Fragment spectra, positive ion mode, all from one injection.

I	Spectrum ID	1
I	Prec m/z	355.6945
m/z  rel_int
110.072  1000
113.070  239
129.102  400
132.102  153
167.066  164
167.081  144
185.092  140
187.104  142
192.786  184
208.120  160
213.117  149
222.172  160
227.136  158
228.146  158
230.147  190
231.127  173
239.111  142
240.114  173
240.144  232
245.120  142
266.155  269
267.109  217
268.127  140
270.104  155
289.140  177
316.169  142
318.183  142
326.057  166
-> By mass alone: 132.102 C6H14NO2+, 129.102 C6H13N2O+. No formula scored well. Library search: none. Retention time: 146 s.

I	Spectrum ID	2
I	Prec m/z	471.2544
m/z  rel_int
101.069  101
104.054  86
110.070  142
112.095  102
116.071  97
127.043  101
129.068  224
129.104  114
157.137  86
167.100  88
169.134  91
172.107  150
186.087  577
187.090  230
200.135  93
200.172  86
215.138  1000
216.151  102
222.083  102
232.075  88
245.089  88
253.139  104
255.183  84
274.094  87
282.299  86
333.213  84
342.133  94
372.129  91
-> By mass alone: 169.134 C9H17N2O+, 116.071 C5H10NO2+. No formula scored well. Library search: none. Retention time: 151 s.

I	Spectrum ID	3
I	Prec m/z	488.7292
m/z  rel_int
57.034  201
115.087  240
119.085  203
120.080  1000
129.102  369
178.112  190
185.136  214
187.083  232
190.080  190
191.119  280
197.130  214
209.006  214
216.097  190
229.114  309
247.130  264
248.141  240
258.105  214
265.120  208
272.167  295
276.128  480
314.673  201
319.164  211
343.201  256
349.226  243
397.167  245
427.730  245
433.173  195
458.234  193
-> By mass alone: 120.080 C8H10N+, 115.087 C5H11N2O+, 57.034 C3H5O+. No formula scored well. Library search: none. Retention time: 169 s.

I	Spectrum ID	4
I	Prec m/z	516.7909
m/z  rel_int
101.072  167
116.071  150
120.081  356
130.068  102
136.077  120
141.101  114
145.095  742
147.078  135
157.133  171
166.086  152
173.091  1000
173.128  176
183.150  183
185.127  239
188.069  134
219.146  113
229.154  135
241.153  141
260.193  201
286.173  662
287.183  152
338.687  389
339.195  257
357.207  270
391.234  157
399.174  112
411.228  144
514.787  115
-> By mass alone: 120.081 C8H10N+, 116.071 C5H10NO2+. No formula scored well. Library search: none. Retention time: 205 s.

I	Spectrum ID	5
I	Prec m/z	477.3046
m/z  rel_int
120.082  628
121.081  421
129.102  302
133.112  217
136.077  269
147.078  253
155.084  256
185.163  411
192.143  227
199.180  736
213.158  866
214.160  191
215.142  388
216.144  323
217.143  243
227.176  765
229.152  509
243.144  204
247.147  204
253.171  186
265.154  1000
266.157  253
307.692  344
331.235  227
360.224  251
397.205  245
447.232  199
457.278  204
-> By mass alone: 129.102 C6H13N2O+, 120.082 C8H10N+. No formula scored well. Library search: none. Retention time: 220 s.

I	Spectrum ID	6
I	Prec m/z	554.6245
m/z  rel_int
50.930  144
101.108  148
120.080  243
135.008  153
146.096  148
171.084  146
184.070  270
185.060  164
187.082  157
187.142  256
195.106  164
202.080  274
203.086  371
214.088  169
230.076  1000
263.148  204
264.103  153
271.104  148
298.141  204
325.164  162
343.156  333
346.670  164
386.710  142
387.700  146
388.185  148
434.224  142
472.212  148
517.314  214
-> By mass alone: 146.096 C10H12N+, 101.108 C5H13N2+. No formula scored well. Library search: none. Retention time: 263 s.

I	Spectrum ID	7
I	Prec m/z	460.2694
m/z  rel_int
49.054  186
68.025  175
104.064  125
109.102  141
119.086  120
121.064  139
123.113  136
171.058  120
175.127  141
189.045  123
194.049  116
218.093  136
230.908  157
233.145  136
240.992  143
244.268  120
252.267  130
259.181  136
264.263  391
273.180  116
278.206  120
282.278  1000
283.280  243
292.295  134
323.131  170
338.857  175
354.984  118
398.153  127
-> Ion formula probably C26H38NO6+. This scan alone may not settle the call. Some main peaks are unassigned, so the spectrum may be mixed. Retention time: 338 s.

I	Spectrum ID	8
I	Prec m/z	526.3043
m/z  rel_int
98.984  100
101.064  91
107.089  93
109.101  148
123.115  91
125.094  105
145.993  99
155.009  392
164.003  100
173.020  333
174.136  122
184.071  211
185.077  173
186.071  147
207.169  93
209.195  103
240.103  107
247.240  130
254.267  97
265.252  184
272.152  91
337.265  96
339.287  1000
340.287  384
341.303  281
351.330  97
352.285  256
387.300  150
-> By mass alone: 109.101 C8H13+. No formula scored well. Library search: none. Retention time: 352 s.

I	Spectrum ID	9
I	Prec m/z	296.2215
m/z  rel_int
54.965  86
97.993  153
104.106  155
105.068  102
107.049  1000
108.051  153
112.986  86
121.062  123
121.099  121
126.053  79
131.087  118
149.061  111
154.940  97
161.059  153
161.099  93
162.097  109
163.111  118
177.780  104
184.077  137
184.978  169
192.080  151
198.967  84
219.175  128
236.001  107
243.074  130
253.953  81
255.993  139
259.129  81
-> Ion C17H30NO3+, likely [M+H]+ of C17H29NO3; structure open. Some main peaks are unassigned, so the spectrum may be mixed. Retention time: 356 s.

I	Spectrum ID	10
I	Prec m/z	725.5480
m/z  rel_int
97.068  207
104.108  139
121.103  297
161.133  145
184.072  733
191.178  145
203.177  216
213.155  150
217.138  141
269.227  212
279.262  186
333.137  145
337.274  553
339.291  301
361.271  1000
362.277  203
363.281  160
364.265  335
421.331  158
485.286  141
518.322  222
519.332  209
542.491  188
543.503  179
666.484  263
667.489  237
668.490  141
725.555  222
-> By mass alone: 161.133 C12H17+. No formula scored well. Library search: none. Retention time: 380 s.

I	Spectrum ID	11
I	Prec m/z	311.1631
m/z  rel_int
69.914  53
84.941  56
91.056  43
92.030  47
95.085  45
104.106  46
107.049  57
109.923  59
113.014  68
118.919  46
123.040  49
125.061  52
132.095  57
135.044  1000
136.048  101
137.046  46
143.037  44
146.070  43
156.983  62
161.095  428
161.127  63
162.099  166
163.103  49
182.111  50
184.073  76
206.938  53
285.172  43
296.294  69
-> [M+H]+ of C20H22O3; best candidate, uncertain: Avobenzone, COc1ccc(C(=O)CC(=O)c2ccc(C(C)(C)C)cc2)cc1. Estimated probability 0.56. Retention time: 385 s.
Fragment ions: 135.044 = C8H7O2+ | 107.049 = C7H7O+ | 95.085 = C7H11+
Chance of each structure for C20H22O3 [M+H]+: 56% Avobenzone, COc1ccc(C(=O)CC(=O)c2ccc(C(C)(C)C)cc2)cc1 | 5% 1-(3-tert-butylphenyl)-3-(4-methoxyphenyl)propane-1,3-dione, COc1ccc(C(=O)CC(=O)c2cccc(C(C)(C)C)c2)cc1 | 39% something else

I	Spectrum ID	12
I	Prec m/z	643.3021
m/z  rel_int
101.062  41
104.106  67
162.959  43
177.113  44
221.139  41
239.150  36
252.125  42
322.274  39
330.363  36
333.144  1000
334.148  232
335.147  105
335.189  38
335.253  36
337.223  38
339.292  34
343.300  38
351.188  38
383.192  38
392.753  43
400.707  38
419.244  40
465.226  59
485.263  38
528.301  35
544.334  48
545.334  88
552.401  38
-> [2M+Na]+ of C20H22O3; best candidate, uncertain: Avobenzone, COc1ccc(C(=O)CC(=O)c2ccc(C(C)(C)C)cc2)cc1. This ion alone may not settle the call. Estimated probability 0.52. Retention time: 387 s.
Fragment ions: 333.144 = C20H22NaO3+

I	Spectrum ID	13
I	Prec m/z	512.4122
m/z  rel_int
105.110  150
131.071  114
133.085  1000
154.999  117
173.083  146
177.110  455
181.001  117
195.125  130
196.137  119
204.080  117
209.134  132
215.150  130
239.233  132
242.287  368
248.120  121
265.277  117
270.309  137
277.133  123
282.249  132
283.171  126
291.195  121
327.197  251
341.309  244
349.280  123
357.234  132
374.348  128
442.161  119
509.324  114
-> Ion formula probably C26H58NO8+. This scan alone may not settle the call. Retention time: 406 s.

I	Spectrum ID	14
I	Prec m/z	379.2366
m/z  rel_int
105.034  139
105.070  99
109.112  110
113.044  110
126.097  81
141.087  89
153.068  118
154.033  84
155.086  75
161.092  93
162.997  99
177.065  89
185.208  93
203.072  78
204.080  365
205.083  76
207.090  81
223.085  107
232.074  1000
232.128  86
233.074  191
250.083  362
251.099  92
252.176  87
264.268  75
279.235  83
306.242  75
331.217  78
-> Ion formula C24H31N2O2+; adduct and structure open. Some main peaks are unassigned, so the spectrum may be mixed. Retention time: 426 s.

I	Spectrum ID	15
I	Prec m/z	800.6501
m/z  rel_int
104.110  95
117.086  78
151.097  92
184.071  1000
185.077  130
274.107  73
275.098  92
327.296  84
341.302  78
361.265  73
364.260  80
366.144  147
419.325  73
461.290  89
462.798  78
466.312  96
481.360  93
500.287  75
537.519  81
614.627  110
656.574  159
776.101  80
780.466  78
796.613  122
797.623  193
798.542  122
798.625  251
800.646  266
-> Ion formula probably C46H91NO7P+. This scan alone may not settle the call. Retention time: 428 s.

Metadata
Species named by the depositors: Pseudomonas aeruginosa group
MS platform: maXis
Study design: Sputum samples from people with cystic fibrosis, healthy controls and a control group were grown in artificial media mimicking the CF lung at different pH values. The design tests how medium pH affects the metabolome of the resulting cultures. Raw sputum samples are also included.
This injection: health: cystic fibrosis; material: sputum (uncultured)
Data set: WinCF pH Experiments
